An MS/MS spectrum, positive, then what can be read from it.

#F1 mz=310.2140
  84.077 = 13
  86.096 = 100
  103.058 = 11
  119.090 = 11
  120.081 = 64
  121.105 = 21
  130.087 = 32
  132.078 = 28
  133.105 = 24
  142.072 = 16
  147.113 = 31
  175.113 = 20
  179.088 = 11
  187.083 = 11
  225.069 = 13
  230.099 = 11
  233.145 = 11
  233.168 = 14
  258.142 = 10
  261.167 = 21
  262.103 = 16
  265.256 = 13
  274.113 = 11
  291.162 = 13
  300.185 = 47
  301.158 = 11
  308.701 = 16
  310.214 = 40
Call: Tentative composition C16H28N3O3+. Retention 186 s.

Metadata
Sample origin: Mus musculus
Acquired on: maXis
Preparation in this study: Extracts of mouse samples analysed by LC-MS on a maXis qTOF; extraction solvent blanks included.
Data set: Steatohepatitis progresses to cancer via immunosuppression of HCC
